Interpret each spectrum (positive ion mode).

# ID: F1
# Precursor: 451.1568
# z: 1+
108.1442	39
137.0598	67 (C8H9O2+)
181.0495	40 (C9H9O4+)
203.0530	195 (C6H12NaO6+)
209.0790	235 (C9H14NaO4+)
232.7496	40
265.1070	67 (C14H17O5+ (C6H11NaO5 lost))
265.1416	146 (C13H22NaO4+ (C7H6O6 lost))
271.0947	74 (C14H16NaO4+ (C6H12O6 lost))
451.1566	999 (C20H28NaO10+ precursor)
-> Ion formula probably C20H28NaO10+. Confidence 0.79. RT = 1.9 min

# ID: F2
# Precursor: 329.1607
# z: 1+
85.0286	109 (C4H5O2+)
99.0441	78 (C5H7O2+)
107.0493	999 (C7H7O+)
149.0601	71 (C9H9O2+ (C7H16O5 lost))
149.0965	253 (C10H13O+ (C6H12O6 lost))
173.0601	262 (C11H9O2+ (C5H16O5 lost))
215.1067	88 (C14H15O2+ (C2H10O5 lost))
233.0809	112 (C13H13O4+ (C3H12O3 lost))
250.0782	127
269.1361	651
-> Tentatively Rhododendrin, CC(CCc1ccc(O)cc1)OC1OC(CO)C(O)C(O)C1O or a related isomer (C16H24O7, [M+H]+). Confidence 0.50. RT = 2.2 min.
Ranked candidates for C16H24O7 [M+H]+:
Rhododendrin, CC(CCc1ccc(O)cc1)OC1OC(CO)C(O)C(O)C1O 38%
CC(O)CCc1ccc(OC2OC(CO)C(O)C(O)C2O)cc1 6%
something else 56%

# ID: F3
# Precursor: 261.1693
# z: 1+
71.0495	310 (C4H7O+ (C9H18O4 lost))
73.0652	217 (C4H9O+ (C9H16O4 lost))
93.0701	152 (C7H9+ (C6H16O5 lost))
97.0649	191 (C6H9O+ (C7H16O4 lost))
99.0806	288 (C6H11O+ (C7H14O4 lost))
165.1277	160 (C11H17O+ (C2H8O4 lost))
175.0280	999
183.1382	502 (C11H19O2+ (C2H6O3 lost))
193.0386	468
198.0439	244
-> C13H25O5+; most likely C13H24O5 as [M+H]+. No structure assigned. Confidence 0.93. RT = 2.8 min

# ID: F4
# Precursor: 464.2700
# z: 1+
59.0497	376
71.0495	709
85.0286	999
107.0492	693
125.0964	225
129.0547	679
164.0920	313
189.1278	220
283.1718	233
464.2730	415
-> Low-mass fragments fit 129.0547 C6H9O3+, 85.0286 C4H5O2+, 71.0495 C4H7O+, 59.0497 C3H7O+. RT = 3.7 min

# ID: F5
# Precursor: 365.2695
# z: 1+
81.0701	717 (C6H9+)
93.0700	768 (C7H9+)
95.0856	999 (C7H11+)
107.0857	762 (C8H11+)
109.1014	684 (C8H13+)
111.0806	688 (C7H11O+)
119.0856	560 (C9H11+)
121.1013	616
135.1168	618 (C10H15+)
147.1169	646 (C11H15+)
-> Ion formula probably C22H37O4+. A better scan would help confirm this. Confidence 0.72. RT = 4.3 min

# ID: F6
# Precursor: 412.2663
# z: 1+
81.0702	362 (C6H9+)
93.0701	329 (C7H9+)
99.0442	434 (C5H7O2+)
107.0857	407 (C8H11+)
109.1014	999 (C8H13+)
123.0805	426
125.0962	386
127.1118	498 (C8H15O+)
133.1013	353
351.2168	315
-> Ion formula probably C20H39NNaO6+. Another ion of the same compound would help confirm this. Confidence 0.72. RT = 4.6 min

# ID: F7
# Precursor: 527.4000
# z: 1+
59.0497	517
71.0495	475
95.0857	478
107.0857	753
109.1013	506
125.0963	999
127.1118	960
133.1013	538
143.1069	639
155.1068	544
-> Low-mass fragments fit 155.1068 C9H15O2+, 143.1069 C8H15O2+, 109.1013 C8H13+, 107.0857 C8H11+, 95.0857 C7H11+, 71.0495 C4H7O+, 59.0497 C3H7O+. RT = 4.6 min

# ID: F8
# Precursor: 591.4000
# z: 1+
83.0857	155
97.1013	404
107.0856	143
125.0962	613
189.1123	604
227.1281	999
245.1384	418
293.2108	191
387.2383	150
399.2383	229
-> Low-mass fragments fit 107.0856 C8H11+, 97.1013 C7H13+, 83.0857 C6H11+. RT = 4.7 min

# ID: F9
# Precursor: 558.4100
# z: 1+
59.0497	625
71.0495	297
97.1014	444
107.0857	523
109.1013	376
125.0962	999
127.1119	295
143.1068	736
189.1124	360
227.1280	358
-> Low-mass fragments fit 143.1068 C8H15O2+, 127.1119 C8H15O+, 109.1013 C8H13+, 107.0857 C8H11+, 97.1014 C7H13+, 71.0495 C4H7O+, 59.0497 C3H7O+. RT = 4.8 min

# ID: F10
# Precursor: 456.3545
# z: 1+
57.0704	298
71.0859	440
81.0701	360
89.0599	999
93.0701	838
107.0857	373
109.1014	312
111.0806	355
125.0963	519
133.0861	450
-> Low-mass fragments fit 111.0806 C7H11O+, 109.1014 C8H13+, 107.0857 C8H11+, 93.0701 C7H9+, 89.0599 C4H9O2+, 81.0701 C6H9+, 71.0859 C5H11+, 57.0704 C4H9+. Possible markers: 89.0599 (polyethylene glycol unit). RT = 4.8 min

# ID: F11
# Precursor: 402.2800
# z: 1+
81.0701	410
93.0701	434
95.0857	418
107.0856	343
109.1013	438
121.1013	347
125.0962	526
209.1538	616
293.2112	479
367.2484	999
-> Low-mass fragments fit 109.1013 C8H13+, 107.0856 C8H11+, 95.0857 C7H11+, 93.0701 C7H9+, 81.0701 C6H9+. RT = 5.0 min

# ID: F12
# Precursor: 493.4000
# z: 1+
81.0701	791 (C6H9+)
93.0699	629 (C7H9+)
95.0856	911 (C7H11+)
107.0856	839 (C8H11+)
109.1013	999 (C8H13+)
121.1012	589
125.0961	643
127.1118	831 (C8H15O+)
135.1168	565 (C10H15+)
147.1168	574 (C11H15+)
-> Ion formula probably C29H53N2O4+. Another ion of the same compound would help confirm this. Confidence 0.64. RT = 5.5 min

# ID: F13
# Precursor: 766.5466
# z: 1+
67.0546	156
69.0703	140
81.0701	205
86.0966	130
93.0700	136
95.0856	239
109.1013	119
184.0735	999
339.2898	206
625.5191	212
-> Low-mass fragments fit 109.1013 C8H13+, 95.0856 C7H11+, 93.0700 C7H9+, 86.0966 C5H12N+, 81.0701 C6H9+, 69.0703 C5H9+, 67.0546 C5H7+. RT = 5.6 min

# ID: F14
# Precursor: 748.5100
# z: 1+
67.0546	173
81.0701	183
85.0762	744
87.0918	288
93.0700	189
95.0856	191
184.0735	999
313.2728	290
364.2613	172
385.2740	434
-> Low-mass fragments fit 95.0856 C7H11+, 93.0700 C7H9+, 87.0918 C4H11N2+, 85.0762 C4H9N2+, 81.0701 C6H9+, 67.0546 C5H7+. RT = 5.9 min

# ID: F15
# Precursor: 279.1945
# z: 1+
57.0705	219 (C4H9+)
81.0700	225 (C6H9+ (C11H18O3 lost))
85.0650	238 (C5H9O+ (C12H18O2 lost))
93.0700	201 (C7H9+ (C10H18O3 lost))
107.0854	199 (C8H11+ (C9H16O3 lost))
111.0806	358 (C7H11O+ (C10H16O2 lost))
125.0961	786
149.0234	999
149.0965	251 (C10H13O+ (C7H14O2 lost))
151.1117	359 (C10H15O+ (C7H12O2 lost))
-> Ion formula C17H27O3+; adduct and structure open. Confidence 1.00. RT = 5.9 min

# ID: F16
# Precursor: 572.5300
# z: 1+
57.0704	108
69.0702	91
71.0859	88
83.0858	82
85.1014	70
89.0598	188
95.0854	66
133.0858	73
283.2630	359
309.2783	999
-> Low-mass fragments fit 95.0854 C7H11+, 89.0598 C4H9O2+, 85.1014 C6H13+, 83.0858 C6H11+, 71.0859 C5H11+, 69.0702 C5H9+, 57.0704 C4H9+. Possible markers: 89.0598 (polyethylene glycol unit). RT = 6.1 min

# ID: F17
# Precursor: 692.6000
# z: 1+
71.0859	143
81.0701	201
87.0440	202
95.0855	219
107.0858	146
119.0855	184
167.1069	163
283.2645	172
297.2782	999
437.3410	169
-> Ranked ion formulas (unconfirmed): C46H78NO3+ 0.61; C39H82NO8+ 0.20. The first would be C46H74O3 as [M+NH4]+. If C46H78NO3+: fragment formulas: 437.3410 C30H45O2+, 297.2782 C19H37O2+, 283.2645 C18H35O2+, 167.1069 C10H15O2+, 119.0855 C9H11+, 107.0858 C8H11+, 95.0855 C7H11+, 87.0440 C4H7O2+, 81.0701 C6H9+, 71.0859 C5H11+. RT = 6.2 min

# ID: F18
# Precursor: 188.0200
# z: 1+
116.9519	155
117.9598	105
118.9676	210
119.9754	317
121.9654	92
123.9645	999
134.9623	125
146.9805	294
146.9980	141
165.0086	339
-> Reads as inorganic or metal-containing ion. Confidence 0.80. RT = 6.7 min

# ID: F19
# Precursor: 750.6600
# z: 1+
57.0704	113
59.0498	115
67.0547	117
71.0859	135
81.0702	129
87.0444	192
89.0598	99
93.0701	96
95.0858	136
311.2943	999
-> Ranked ion formulas (unconfirmed): C46H88NO6+ 0.82. The first would be C46H84O6 as [M+NH4]+. If C46H88NO6+: peaks explained: 311.2943 C20H39O2+, 95.0858 C7H11+, 93.0701 C7H9+, 87.0444 C4H7O2+, 81.0702 C6H9+, 71.0859 C5H11+, 67.0547 C5H7+, 59.0498 C3H7O+, 57.0704 C4H9+. RT = 6.7 min

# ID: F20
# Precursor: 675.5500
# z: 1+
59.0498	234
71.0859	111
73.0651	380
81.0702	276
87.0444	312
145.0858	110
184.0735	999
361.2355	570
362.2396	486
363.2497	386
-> Low-mass fragments fit 87.0444 C4H7O2+, 81.0702 C6H9+, 73.0651 C4H9O+, 71.0859 C5H11+, 59.0498 C3H7O+. RT = 6.8 min

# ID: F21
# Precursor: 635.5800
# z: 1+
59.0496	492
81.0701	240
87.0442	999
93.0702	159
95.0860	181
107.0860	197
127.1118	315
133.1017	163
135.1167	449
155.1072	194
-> Ranked ion formulas (unconfirmed): C41H79O2S+ 0.30. Low-mass fragments fit 155.1072 C9H15O2+, 135.1167 C10H15+, 107.0860 C8H11+, 95.0860 C7H11+, 93.0702 C7H9+, 87.0442 C4H7O2+, 81.0701 C6H9+, 59.0496 C3H7O+. RT = 7.3 min

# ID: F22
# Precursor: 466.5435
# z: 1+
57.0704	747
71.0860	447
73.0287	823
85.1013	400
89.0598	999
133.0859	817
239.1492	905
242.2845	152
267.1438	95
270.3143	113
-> Low-mass fragments fit 89.0598 C4H9O2+, 85.1013 C6H13+, 73.0287 C3H5O2+, 71.0860 C5H11+, 57.0704 C4H9+. Possible markers: 89.0598 (polyethylene glycol unit). RT = 7.3 min

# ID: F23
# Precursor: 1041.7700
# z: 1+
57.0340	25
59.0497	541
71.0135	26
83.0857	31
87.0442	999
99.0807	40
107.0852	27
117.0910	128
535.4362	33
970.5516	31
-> Low-mass fragments fit 87.0442 C4H7O2+, 59.0497 C3H7O+. RT = 7.4 min

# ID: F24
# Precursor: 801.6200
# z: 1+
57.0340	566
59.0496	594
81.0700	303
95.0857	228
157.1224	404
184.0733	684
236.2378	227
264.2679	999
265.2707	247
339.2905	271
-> Low-mass fragments fit 95.0857 C7H11+, 81.0700 C6H9+, 59.0496 C3H7O+, 57.0340 C3H5O+. RT = 7.4 min

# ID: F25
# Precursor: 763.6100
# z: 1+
81.0701	146 (C6H9+)
86.0966	66 (C5H12N+)
95.0856	190 (C7H11+)
133.1011	61
151.1113	55 (C10H15O+)
164.0079	65
184.0734	999 (C5H15NO4P+)
185.0762	70
411.3601	277
412.3651	175
-> A weak lead: SM 40:4;O2, C45H85N2O6P, [M+H-H2O]+. Confidence 0.58. RT = 7.4 min

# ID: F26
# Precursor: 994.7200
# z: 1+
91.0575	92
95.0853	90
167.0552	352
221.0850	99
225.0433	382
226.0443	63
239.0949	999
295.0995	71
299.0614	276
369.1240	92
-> Reads as siloxane background ion. Confidence 0.95. RT = 7.5 min

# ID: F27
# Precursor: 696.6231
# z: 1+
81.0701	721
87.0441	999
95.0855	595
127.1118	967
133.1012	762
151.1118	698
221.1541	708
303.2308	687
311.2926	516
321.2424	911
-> Ranked ion formulas (unconfirmed): C41H82N3O5+ 0.08. Low-mass fragments fit 95.0855 C7H11+, 87.0441 C4H7O2+, 81.0701 C6H9+. RT = 7.6 min

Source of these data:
Organism: Homo sapiens
Mass spectrometer: Q Exactive
Extract: ethanol-water (9:1)
Clinical group: healthy
Material: arm skin
Method: C18 positive ESI, Q Exactive
Study: Amerindians UrbanizationGradient
Keywords: feces, urine, skin, urban
